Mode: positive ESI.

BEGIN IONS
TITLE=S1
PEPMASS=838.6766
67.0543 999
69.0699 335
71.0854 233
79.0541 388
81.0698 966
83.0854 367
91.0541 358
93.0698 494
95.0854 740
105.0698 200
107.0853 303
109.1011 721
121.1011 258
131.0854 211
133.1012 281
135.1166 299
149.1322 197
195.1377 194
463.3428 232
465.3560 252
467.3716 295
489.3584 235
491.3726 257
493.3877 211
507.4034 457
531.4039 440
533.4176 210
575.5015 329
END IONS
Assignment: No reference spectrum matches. No confident formula. Small ions: 95.0854 C7H11+, 81.0698 C6H9+, 67.0543 C5H7+. CE 27.5.

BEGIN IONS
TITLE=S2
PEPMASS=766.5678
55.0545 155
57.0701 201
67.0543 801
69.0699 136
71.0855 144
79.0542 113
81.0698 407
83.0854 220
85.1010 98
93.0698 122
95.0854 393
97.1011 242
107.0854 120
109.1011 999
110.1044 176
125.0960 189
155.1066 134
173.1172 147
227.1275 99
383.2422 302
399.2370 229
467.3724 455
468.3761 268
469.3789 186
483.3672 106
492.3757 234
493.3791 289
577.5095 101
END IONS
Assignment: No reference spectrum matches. No confident formula. Small ions: 109.1011 C8H13+, 81.0698 C6H9+, 67.0543 C5H7+. CE 27.5.

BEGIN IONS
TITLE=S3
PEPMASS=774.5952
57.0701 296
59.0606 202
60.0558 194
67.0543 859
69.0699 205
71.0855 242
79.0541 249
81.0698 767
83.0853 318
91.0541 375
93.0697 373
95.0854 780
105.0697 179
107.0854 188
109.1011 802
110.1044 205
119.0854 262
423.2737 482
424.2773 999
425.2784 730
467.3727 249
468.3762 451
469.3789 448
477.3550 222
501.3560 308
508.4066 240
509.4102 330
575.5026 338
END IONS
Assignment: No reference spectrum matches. No confident formula. Small ions: 109.1011 C8H13+, 95.0854 C7H11+, 67.0543 C5H7+. CE 27.5.

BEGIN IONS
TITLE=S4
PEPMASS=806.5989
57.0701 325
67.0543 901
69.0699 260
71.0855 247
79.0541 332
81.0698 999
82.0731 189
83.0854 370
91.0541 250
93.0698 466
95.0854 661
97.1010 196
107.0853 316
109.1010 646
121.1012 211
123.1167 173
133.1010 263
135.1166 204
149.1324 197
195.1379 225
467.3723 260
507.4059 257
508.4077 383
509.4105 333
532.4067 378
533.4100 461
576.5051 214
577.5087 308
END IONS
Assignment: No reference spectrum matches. No confident formula. Small ions: 95.0854 C7H11+, 81.0698 C6H9+, 67.0543 C5H7+. CE 27.5.

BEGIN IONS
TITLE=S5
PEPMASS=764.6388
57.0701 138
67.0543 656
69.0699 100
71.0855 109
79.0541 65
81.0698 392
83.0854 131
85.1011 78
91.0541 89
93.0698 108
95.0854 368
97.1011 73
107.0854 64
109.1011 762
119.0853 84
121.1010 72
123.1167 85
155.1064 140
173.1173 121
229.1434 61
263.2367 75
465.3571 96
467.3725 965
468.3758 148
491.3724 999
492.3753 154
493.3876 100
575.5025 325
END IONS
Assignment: Peaks explained: 491.3724 C30H51O5+, 467.3725 C28H51O5+. Tentative composition C46H86NO7+. CE 27.5.

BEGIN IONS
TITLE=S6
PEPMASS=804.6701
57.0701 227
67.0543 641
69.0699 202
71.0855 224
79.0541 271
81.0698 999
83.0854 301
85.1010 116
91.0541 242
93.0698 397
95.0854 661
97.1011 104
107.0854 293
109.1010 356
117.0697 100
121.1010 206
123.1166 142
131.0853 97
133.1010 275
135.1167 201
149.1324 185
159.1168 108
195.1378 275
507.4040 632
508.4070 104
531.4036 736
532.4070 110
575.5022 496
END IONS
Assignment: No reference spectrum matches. No confident formula. Small ions: 95.0854 C7H11+, 81.0698 C6H9+, 67.0543 C5H7+. CE 27.5.

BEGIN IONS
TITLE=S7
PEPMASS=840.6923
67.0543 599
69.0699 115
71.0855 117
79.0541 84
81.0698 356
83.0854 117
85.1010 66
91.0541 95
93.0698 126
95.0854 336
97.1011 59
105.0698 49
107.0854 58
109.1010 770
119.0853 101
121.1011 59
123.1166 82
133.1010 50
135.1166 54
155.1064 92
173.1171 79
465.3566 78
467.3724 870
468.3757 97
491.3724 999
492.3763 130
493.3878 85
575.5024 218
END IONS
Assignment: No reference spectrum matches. No confident formula. Small ions: 109.1010 C8H13+, 81.0698 C6H9+, 67.0543 C5H7+. CE 27.5.

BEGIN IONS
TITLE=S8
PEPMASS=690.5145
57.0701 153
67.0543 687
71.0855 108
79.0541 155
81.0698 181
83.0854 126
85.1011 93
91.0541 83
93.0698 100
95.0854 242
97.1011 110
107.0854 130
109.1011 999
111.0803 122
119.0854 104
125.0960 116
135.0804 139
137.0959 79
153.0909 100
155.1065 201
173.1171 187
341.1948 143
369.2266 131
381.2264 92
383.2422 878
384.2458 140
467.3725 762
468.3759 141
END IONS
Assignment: Main product ions: 467.3725 C28H51O5+, 173.1171 C9H17O3+, 155.1065 C9H15O2+, 109.1011 C8H13+, 95.0854 C7H11+, 67.0543 C5H7+. Tentative composition C37H72NO10+. CE 27.5.

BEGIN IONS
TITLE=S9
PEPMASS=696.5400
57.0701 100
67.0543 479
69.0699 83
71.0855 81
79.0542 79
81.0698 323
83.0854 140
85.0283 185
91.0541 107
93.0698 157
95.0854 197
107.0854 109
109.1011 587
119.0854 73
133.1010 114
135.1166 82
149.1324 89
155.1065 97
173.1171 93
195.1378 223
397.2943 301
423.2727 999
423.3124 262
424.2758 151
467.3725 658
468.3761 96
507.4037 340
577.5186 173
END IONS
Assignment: Fragment formulas: 467.3725 C28H51O5+, 423.2727 C24H39O6+. Tentative composition C40H74NO8+. CE 27.5.

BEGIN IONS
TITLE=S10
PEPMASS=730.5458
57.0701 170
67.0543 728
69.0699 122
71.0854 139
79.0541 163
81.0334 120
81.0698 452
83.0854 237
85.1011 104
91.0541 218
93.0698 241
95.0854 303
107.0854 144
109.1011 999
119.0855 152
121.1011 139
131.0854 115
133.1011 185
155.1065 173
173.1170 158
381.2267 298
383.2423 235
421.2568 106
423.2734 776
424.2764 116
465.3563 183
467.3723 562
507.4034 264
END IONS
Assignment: Fragments: 467.3723 C28H51O5+, 381.2267 C21H33O6+, 109.1011 C8H13+, 95.0854 C7H11+, 81.0698 C6H9+, 67.0543 C5H7+. Tentative composition C40H76NO10+. (p = 0.69). CE 27.5.

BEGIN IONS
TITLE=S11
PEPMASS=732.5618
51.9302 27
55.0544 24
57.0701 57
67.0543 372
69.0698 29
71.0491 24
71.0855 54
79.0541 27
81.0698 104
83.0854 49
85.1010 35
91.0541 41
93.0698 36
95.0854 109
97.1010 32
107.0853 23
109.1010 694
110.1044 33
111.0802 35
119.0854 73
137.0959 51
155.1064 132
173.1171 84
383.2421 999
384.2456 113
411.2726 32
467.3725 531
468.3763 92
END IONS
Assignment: Fragment formulas: 383.2421 C21H35O6+, 109.1010 C8H13+. Ion C40H78NO10+, likely [M+NH4]+ of C40H74O10; structure open. (p = 0.75). CE 27.5.

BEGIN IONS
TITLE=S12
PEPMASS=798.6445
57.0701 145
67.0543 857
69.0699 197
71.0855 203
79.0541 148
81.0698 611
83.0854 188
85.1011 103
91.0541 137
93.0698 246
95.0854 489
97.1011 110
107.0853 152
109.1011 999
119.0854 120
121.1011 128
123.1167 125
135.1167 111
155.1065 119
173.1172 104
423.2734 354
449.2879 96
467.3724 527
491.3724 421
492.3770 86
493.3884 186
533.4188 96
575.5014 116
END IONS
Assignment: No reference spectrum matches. No confident formula. Small ions: 109.1011 C8H13+, 81.0698 C6H9+, 67.0543 C5H7+. CE 27.5.

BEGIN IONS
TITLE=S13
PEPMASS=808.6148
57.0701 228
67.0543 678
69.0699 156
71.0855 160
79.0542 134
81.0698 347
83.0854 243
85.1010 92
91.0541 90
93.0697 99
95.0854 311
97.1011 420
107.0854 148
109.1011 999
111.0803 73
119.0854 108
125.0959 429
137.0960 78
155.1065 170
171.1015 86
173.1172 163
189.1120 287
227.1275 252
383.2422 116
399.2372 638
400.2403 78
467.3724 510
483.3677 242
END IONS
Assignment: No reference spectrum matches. No confident formula. Small ions: 125.0959 C8H13O+, 109.1011 C8H13+, 67.0543 C5H7+. CE 27.5.

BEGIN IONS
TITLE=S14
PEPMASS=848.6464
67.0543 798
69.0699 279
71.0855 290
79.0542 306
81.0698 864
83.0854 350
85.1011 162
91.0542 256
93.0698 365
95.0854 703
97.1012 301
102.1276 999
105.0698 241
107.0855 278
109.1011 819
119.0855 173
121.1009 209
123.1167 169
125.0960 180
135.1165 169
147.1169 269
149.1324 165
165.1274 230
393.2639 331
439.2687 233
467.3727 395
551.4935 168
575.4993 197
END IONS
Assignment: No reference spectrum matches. No confident formula. Small ions: 109.1011 C8H13+, 102.1276 C6H16N+, 81.0698 C6H9+. CE 27.5.

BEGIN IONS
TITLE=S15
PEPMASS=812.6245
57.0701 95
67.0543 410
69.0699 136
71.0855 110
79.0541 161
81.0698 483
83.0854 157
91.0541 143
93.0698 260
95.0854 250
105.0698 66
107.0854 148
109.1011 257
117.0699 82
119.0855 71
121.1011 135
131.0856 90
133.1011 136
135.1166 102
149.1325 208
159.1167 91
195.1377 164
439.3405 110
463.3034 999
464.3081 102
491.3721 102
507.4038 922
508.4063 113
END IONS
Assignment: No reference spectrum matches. No confident formula. Small ions: 93.0698 C7H9+, 81.0698 C6H9+, 67.0543 C5H7+. CE 27.5.
